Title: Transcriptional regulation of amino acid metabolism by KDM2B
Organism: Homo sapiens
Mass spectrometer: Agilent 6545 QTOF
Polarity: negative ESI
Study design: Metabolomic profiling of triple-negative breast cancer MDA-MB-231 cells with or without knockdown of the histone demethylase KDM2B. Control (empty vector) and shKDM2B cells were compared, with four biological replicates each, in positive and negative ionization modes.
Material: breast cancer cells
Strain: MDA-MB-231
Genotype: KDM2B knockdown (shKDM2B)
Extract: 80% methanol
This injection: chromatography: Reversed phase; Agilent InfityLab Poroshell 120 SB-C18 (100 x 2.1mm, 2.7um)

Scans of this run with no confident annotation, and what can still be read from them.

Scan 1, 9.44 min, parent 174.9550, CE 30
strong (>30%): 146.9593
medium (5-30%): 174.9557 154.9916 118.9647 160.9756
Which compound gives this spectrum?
Reads as calcium adduct ion (CaC3H3O6-). A better scan would help confirm this.

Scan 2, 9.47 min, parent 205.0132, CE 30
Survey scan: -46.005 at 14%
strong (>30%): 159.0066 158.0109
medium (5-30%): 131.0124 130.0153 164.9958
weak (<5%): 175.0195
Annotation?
Tentative composition C10H5O5-. This ion alone may not settle the call.

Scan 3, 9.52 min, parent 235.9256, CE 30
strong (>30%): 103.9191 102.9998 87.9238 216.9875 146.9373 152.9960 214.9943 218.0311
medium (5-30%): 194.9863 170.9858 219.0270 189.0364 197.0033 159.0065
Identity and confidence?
Likely inorganic or metal-containing ion. A better scan would help confirm this.

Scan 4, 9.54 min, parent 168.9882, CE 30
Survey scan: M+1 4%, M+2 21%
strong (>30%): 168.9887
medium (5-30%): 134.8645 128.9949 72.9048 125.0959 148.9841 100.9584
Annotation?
Likely inorganic or metal-containing ion. A better scan would help confirm this.

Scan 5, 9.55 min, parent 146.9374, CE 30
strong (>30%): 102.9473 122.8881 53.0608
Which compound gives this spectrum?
Likely inorganic or metal-containing ion. A better scan would help confirm this.

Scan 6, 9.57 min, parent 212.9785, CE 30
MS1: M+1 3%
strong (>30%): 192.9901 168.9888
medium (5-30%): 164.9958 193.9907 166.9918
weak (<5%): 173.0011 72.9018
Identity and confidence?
Ion formula C4F7O2-; adduct and structure open.

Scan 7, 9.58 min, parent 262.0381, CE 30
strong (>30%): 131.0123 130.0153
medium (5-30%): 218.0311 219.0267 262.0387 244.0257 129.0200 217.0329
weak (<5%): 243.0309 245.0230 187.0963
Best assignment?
Likely metal adduct ion.

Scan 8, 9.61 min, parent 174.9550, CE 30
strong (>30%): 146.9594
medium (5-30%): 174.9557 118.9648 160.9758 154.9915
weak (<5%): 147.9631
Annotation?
Reads as calcium adduct ion (CaC3H3O6-). A better scan would help confirm this.

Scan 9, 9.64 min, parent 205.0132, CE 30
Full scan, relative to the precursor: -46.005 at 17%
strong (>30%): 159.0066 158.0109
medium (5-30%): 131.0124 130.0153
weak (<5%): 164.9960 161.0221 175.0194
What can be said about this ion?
Tentative composition C10H5O5-. This ion alone may not settle the call.

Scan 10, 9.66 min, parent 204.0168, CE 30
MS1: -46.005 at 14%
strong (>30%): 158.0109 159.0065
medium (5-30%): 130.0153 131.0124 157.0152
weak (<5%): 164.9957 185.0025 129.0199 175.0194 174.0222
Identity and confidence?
Losses from the precursor: CH2O2 to 158.0109, C2H2O3 to 130.0153. Formula: undetermined. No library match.

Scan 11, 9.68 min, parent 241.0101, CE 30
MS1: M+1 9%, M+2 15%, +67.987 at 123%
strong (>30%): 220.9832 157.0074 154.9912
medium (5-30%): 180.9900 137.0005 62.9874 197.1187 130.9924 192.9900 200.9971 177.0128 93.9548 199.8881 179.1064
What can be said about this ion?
Tentative composition C6H4F7O2-.

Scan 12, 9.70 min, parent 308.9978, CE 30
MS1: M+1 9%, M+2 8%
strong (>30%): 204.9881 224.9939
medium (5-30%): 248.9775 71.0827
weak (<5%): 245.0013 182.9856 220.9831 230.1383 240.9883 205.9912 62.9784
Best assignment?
Tentative composition C7H5F7NaO4-. This ion alone may not settle the call.
Peak formulas, by exact mass: m/z 248.9775 C7F7O2- (H5NaO2 lost); m/z 224.9939 C6H3F5NaO2- (CH2F2O2 lost); m/z 182.9856 C6F5O-

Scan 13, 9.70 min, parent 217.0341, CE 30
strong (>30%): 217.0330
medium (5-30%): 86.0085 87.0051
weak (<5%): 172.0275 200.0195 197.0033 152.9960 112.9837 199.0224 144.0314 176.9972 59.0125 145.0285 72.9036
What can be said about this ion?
Losses from the precursor: H2O to 199.0224. Formula: undetermined. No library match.

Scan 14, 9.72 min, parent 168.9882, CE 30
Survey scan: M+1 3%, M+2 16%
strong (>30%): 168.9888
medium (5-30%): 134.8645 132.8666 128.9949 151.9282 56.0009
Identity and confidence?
Likely inorganic or metal-containing ion.

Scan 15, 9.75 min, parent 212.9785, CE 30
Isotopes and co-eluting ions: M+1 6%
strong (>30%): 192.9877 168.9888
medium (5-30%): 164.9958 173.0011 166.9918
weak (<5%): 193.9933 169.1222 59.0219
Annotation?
Ion formula C4F7O2-; adduct and structure open.
